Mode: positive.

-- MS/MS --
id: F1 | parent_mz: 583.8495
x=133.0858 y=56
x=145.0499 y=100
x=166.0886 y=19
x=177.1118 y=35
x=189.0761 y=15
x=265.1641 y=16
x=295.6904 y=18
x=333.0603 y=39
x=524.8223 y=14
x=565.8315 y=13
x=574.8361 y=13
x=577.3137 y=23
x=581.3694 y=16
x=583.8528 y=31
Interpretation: Small ions: 133.0858 C6H13O3+. No confident formula. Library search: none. Retention time: 256 s.

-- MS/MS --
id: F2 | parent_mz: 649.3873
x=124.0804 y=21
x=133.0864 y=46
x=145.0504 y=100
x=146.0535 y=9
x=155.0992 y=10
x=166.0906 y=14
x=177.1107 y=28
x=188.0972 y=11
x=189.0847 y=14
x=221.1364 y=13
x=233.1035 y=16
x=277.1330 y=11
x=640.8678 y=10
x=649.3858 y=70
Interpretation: Small ions: 133.0864 C6H13O3+. No confident formula. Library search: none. Retention time: 259 s.

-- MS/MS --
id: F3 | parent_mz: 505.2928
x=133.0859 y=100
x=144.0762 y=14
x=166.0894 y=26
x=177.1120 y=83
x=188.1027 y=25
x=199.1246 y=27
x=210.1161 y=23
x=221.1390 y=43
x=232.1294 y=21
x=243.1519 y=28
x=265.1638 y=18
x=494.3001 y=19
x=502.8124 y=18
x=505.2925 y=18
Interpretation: Small ions: 144.0762 C5H10N3O2+, 133.0859 C6H13O3+. No confident formula. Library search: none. Retention time: 243 s.

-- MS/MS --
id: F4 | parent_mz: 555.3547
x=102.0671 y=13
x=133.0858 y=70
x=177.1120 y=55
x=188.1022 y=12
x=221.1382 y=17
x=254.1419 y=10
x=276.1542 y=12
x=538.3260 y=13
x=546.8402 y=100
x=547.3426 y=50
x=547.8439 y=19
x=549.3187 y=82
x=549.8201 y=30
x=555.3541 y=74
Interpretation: Precursor loses NH3 to 538.3260. Small ions: 133.0858 C6H13O3+. No confident formula. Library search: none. Retention time: 247 s.

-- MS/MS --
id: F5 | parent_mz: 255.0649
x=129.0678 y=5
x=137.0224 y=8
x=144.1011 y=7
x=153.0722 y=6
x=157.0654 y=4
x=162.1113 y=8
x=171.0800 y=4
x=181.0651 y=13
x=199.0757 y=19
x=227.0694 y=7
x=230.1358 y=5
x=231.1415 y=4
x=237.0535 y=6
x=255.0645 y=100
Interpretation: Ion formula C15H11O4+; adduct and structure open. Retention time: 256 s.

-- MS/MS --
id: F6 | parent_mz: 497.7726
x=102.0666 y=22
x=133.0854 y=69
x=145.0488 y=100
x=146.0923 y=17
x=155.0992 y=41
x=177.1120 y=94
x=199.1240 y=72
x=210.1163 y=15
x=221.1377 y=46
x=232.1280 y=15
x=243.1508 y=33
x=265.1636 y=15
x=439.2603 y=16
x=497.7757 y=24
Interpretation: No confident formula. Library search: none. Retention time: 250 s.

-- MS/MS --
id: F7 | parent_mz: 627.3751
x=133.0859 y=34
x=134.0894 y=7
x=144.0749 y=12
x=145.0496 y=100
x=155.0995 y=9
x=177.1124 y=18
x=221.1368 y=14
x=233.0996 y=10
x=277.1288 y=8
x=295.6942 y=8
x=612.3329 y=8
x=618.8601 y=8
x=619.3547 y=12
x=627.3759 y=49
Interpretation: Best ion formula, uncertain: C33H55O11+. Retention time: 258 s.
Peak assignments: m/z 627.3759 precursor; m/z 277.1288 C12H21O7+; m/z 221.1368 C10H21O5+; m/z 177.1124 C8H17O4+; m/z 145.0496 C6H9O4+; m/z 133.0859 C6H13O3+

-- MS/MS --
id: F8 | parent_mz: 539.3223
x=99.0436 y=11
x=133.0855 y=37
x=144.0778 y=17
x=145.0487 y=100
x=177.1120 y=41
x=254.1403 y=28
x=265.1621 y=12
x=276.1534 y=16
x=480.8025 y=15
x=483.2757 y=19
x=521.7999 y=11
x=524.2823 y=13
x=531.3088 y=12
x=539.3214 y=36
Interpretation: Formula candidates: C30H43N4O5+, score 0.30. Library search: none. Retention time: 252 s.

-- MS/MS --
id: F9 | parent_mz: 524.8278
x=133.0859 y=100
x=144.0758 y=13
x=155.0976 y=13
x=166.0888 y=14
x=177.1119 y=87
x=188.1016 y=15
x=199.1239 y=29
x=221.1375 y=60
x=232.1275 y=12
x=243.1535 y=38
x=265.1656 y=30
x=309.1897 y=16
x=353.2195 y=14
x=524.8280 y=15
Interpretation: Small ions: 144.0758 C5H10N3O2+, 133.0859 C6H13O3+. No confident formula. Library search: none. Retention time: 247 s.

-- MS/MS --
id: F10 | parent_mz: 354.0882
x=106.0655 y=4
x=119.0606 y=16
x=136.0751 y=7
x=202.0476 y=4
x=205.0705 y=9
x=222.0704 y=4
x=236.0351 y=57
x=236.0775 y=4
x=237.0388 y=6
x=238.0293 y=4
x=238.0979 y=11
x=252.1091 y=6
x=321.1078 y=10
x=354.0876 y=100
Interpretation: [M+H]+ of C16H14F3N3OS, probably Cc1c(OCC(F)(F)F)ccnc1CSc1nc2ccccc2[nH]1. Likely class: Benzimidazoles. Retention time: 263 s.
Peak assignments: m/z 354.0876 precursor; m/z 321.1078 C16H14F3N3O+•; m/z 238.0979 C14H12N3O+; m/z 236.0351 C9H9F3NOS+ from *SCc1nccc(OCC(F)(F)F)c1C; m/z 202.0476 C9H7F3NO+; m/z 136.0751 C8H10NO+
Chance of each structure for C16H14F3N3OS [M+H]+: 79% Cc1c(OCC(F)(F)F)ccnc1CSc1nc2ccccc2[nH]1; 21% none of these

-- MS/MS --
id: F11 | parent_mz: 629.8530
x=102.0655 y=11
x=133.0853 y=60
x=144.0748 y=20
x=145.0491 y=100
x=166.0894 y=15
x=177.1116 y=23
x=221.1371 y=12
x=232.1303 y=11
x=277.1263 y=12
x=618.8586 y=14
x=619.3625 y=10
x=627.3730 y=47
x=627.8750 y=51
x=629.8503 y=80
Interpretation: Small ions: 102.0655 C3H8N3O+. No confident formula. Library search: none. Retention time: 258 s.

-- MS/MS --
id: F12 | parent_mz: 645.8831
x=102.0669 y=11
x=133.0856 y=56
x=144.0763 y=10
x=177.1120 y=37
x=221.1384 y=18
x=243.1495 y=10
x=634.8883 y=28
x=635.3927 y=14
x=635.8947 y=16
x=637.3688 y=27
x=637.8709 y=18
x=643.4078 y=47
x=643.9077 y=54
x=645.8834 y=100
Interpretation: Small ions: 144.0763 C5H10N3O2+. No confident formula. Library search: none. Retention time: 253 s.

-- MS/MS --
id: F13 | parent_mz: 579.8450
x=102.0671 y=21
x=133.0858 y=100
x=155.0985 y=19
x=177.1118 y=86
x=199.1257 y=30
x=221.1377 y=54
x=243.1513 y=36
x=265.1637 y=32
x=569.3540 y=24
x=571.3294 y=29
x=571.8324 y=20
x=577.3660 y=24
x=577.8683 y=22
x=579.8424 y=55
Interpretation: Small ions: 133.0858 C6H13O3+. No confident formula. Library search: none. Retention time: 249 s.

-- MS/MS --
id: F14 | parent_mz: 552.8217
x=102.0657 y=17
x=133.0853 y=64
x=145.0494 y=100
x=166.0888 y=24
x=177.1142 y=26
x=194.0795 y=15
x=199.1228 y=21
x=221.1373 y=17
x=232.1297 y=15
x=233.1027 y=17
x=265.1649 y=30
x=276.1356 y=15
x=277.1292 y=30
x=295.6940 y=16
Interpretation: Small ions: 102.0657 C3H8N3O+. No confident formula. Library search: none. Retention time: 254 s.

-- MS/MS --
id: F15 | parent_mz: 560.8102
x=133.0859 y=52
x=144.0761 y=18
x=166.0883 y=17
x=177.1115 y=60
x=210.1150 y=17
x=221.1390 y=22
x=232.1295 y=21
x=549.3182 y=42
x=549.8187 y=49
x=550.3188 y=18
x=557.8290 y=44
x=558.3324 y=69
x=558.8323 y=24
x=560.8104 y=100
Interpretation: Small ions: 144.0761 C5H10N3O2+, 133.0859 C6H13O3+. No confident formula. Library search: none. Retention time: 247 s.

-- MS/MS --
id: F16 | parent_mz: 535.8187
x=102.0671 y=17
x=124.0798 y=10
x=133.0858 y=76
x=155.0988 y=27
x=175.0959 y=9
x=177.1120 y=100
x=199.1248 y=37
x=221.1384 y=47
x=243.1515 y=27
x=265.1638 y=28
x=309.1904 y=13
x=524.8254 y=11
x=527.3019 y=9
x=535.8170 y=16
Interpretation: Small ions: 133.0858 C6H13O3+. No confident formula. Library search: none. Retention time: 247 s.

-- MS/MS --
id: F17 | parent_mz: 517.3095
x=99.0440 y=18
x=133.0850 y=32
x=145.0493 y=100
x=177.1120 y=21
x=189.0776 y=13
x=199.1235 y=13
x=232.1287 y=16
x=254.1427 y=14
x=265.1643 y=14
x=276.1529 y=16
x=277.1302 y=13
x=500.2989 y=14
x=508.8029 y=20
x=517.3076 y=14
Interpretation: Small ions: 99.0440 C5H7O2+. No confident formula. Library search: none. Retention time: 251 s.

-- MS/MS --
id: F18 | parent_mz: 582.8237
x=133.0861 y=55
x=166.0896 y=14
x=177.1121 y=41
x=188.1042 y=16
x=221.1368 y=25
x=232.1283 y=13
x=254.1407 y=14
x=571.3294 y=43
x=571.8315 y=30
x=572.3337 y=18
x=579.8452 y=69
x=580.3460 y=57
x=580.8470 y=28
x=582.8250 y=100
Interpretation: Small ions: 133.0861 C6H13O3+. No confident formula. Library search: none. Retention time: 249 s.

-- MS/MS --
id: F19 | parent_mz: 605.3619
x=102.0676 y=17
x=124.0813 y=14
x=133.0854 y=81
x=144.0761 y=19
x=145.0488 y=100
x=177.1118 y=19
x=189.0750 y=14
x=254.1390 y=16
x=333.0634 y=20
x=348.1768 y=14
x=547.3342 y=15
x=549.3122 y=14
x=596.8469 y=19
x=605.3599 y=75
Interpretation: Small ions: 144.0761 C5H10N3O2+. No confident formula. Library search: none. Retention time: 256 s.

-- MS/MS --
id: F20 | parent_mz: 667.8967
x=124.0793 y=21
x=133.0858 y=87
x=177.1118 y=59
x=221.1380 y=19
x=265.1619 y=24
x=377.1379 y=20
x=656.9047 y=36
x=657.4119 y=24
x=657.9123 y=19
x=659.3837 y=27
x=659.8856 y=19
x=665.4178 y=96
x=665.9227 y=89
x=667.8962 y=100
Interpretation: Small ions: 133.0858 C6H13O3+. No confident formula. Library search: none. Retention time: 254 s.

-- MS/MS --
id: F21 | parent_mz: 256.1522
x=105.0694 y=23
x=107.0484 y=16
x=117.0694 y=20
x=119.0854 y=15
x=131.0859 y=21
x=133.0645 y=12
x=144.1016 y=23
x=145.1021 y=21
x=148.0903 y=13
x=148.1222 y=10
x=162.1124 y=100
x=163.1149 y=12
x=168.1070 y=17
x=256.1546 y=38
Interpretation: Best ion formula, uncertain: C13H22NO4+. Retention time: 271 s.
Peak assignments: m/z 256.1546 precursor; m/z 162.1124 C7H16NO3+ (loss of C6H6O); m/z 144.1016 C7H14NO2+; m/z 133.0645 C9H9O+; m/z 131.0859 C10H11+; m/z 119.0854 C9H11+; m/z 117.0694 C9H9+; m/z 107.0484 C7H7O+; m/z 105.0694 C8H9+

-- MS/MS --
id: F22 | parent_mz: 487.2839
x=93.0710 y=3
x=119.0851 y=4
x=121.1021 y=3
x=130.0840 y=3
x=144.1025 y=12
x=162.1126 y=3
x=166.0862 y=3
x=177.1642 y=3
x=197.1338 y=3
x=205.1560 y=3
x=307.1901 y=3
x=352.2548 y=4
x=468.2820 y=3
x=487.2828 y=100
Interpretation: Small ions: 162.1126 C7H16NO3+, 144.1025 C7H14NO2+, 119.0851 C9H11+. No confident formula. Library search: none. Retention time: 270 s.

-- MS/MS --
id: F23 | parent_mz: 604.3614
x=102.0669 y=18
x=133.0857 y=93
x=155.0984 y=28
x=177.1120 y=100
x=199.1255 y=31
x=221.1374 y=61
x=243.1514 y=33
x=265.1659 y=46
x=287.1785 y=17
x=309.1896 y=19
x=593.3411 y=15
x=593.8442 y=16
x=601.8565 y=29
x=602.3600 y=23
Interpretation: No confident formula. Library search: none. Retention time: 251 s.

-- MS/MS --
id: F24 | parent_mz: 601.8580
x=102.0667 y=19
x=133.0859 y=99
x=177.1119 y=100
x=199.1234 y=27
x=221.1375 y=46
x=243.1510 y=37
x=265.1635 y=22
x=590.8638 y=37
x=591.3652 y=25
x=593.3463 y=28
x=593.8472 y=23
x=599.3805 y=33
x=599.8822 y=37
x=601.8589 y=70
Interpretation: Small ions: 133.0859 C6H13O3+. No confident formula. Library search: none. Retention time: 251 s.

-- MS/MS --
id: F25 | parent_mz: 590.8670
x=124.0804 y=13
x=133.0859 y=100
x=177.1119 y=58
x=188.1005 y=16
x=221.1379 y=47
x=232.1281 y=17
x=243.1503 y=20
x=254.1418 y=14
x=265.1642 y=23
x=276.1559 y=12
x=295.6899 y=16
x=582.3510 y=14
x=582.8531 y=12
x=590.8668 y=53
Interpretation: Small ions: 133.0859 C6H13O3+. No confident formula. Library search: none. Retention time: 250 s.

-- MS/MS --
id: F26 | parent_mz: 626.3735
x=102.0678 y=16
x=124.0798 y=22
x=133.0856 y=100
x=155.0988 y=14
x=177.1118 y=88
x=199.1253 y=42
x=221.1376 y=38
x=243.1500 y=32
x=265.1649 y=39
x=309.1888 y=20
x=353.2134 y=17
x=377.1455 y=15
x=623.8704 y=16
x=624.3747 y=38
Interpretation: No confident formula. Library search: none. Retention time: 253 s.

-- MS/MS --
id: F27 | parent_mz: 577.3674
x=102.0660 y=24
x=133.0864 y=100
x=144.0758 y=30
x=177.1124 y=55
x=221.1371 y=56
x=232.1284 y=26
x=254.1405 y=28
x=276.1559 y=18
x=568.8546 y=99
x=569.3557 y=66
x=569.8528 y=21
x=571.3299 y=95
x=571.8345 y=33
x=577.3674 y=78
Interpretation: Small ions: 144.0758 C5H10N3O2+, 133.0864 C6H13O3+, 102.0660 C3H8N3O+. No confident formula. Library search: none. Retention time: 249 s.

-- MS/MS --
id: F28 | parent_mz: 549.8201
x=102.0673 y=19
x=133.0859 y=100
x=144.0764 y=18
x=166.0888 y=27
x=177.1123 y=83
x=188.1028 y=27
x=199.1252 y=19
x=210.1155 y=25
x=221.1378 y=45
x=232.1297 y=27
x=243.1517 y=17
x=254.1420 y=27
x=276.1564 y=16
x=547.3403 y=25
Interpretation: Small ions: 144.0764 C5H10N3O2+, 133.0859 C6H13O3+. No confident formula. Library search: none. Retention time: 247 s.

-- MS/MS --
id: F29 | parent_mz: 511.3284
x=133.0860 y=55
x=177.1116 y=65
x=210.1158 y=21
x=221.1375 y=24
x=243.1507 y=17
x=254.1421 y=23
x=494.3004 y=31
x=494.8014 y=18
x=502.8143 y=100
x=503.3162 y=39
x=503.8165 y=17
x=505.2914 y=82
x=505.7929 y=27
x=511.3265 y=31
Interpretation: Precursor loses NH3 to 494.3004. Small ions: 133.0860 C6H13O3+. No confident formula. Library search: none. Retention time: 244 s.

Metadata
Species: Homo sapiens
Mass spectrometer: maXis
Study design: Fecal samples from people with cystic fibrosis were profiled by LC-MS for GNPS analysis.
This injection: material: feces; clinical group: cystic fibrosis
Project: CF Fecal study
